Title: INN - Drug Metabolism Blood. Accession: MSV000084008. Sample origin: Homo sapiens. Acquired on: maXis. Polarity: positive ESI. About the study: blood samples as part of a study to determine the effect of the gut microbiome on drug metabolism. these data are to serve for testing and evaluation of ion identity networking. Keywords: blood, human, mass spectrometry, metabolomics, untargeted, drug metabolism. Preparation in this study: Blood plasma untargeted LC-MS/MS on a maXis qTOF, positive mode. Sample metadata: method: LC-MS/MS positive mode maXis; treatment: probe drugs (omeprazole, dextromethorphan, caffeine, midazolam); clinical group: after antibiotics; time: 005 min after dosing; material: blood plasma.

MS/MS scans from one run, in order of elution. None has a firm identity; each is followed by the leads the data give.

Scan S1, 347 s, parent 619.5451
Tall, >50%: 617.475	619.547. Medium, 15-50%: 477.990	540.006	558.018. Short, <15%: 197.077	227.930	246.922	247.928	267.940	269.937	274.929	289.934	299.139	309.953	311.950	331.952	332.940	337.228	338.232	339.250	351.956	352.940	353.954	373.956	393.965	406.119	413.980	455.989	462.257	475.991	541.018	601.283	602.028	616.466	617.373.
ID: Reads as inorganic or metal-containing ion. A better scan would help confirm this.

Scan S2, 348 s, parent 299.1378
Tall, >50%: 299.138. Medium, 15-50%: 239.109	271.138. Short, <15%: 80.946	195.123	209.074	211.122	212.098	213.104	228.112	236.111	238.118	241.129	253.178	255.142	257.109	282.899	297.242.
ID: The ion is C17H19N2O3+. A better scan would help confirm this.

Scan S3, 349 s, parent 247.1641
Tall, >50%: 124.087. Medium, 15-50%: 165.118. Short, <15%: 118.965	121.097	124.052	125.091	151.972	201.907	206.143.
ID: The ion is C12H19N6+. A better scan would help confirm this.
Peak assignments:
- 124.087 C6H10N3+

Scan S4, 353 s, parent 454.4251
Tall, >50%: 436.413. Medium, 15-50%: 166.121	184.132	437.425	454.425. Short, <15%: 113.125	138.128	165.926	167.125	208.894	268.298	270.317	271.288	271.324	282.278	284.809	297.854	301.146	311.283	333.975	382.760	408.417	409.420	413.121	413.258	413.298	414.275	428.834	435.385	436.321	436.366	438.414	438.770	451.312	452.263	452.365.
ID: Tentatively 10-(octadecylamino)-10-oxodecanoic acid, CCCCCCCCCCCCCCCCCCNC(=O)CCCCCCCCC(=O)O or a related isomer (C28H55NO3, [M+H]+).
Peak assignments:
- 138.128 C9H16N+
- 166.121 C10H16NO+
- 184.132 C10H18NO2+
- 270.317 C18H40N+
- 282.278 C18H36NO+
- 408.417 C27H54NO+ (loss of CH2O2)
- 436.413 C28H54NO2+ (loss of H2O)
- 454.425 C28H56NO3+ (precursor)
Structure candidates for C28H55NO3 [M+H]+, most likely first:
- 10-(octadecylamino)-10-oxodecanoic acid, CCCCCCCCCCCCCCCCCCNC(=O)CCCCCCCCC(=O)O: 64%
- none of these: 36%

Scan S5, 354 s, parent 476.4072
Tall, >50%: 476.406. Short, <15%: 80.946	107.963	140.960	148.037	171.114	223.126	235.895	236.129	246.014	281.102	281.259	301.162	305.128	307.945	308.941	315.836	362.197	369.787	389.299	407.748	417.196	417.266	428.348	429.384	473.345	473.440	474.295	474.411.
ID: Best ion formula, uncertain: C28H55NNaO3+. Another ion of the same compound would help confirm this.

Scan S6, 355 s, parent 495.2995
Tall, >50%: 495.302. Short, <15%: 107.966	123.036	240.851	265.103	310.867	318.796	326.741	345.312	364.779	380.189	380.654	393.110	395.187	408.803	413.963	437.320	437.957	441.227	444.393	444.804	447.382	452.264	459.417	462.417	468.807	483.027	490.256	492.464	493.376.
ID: The ion is C29H45NaO3P+. Another ion of the same compound would help confirm this.

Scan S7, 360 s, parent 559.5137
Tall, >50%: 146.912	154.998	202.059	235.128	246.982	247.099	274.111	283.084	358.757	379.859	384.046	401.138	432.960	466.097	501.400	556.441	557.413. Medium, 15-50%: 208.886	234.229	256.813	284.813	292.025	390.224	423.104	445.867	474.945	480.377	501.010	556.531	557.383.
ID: The ion is C34H68N2NaO2+. Another ion of the same compound would help confirm this.

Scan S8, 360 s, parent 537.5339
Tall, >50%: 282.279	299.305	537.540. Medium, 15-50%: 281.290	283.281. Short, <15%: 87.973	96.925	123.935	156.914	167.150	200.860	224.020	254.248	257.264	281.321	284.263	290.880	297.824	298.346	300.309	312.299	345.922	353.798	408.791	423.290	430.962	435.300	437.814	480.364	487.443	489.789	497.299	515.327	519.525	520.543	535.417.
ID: Best ion formula, uncertain: C34H69N2O2+.
Peak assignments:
- 254.248 C16H32NO+
- 281.321 C20H41+
- 282.279 C18H36NO+
- 298.346 C20H44N+
- 299.305 C18H39N2O+
- 519.525 C34H67N2O+ (loss of H2O)
- 537.540 C34H69N2O2+ (precursor)
Structure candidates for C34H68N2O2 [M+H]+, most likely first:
- N-[2-(hexadecanoylamino)ethyl]hexadecanamide, CCCCCCCCCCCCCCCC(=O)NCCNC(=O)CCCCCCCCCCCCCCC: 22%
- none of these: 78%

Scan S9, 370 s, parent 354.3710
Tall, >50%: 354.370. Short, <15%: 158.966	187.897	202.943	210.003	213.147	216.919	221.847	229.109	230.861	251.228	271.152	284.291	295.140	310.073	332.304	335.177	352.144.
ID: Best ion formula, uncertain: C23H48NO+. A better scan would help confirm this.

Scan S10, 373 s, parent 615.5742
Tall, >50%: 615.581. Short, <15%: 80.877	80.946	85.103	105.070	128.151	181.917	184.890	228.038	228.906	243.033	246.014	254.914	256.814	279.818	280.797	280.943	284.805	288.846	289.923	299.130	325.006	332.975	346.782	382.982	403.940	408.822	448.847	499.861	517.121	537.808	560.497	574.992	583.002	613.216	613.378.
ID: Best ion formula, uncertain: C38H76N2NaO2+. Another ion of the same compound would help confirm this.

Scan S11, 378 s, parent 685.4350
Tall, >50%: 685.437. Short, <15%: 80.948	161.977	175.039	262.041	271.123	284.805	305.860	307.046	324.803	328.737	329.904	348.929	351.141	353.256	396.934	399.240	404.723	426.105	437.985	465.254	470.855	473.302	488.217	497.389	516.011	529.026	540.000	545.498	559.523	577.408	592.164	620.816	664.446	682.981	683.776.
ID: The ion is C42H63NaO4P+. Another ion of the same compound would help confirm this.

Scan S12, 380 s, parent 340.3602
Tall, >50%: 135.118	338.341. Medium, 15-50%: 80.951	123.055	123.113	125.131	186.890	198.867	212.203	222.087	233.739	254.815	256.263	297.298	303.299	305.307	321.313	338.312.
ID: Best ion formula, uncertain: C22H46NO+. A better scan would help confirm this.

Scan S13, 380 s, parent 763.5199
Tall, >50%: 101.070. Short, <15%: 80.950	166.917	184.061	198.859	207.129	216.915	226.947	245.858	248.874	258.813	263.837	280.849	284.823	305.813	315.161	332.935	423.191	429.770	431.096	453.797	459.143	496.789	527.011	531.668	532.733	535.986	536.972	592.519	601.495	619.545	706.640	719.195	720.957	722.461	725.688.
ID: Best ion formula, uncertain: C42H77NaO8P+. Another ion of the same compound would help confirm this. Some main peaks are unassigned, so the spectrum may be mixed.

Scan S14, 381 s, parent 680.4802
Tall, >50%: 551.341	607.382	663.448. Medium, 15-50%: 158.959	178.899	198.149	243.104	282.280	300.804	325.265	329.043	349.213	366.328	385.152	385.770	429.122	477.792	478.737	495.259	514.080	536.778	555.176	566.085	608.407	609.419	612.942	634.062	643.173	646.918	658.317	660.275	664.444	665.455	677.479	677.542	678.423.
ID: Best ion formula, uncertain: C42H67NO4P+. A better scan would help confirm this. Some main peaks are unassigned, so the spectrum may be mixed.

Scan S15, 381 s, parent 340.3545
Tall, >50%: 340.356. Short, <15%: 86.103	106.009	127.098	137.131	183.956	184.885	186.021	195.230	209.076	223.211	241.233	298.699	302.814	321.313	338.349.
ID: Best ion formula, uncertain: C22H46NO+. A better scan would help confirm this.

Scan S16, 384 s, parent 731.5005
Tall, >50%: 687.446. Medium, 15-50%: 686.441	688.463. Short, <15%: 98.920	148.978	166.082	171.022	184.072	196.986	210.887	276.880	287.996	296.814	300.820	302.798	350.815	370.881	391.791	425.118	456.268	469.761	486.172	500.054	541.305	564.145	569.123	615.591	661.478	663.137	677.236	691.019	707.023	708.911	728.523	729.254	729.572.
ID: Best ion formula, uncertain: C41H73NaO7P+. Another ion of the same compound would help confirm this. Some main peaks are unassigned, so the spectrum may be mixed.
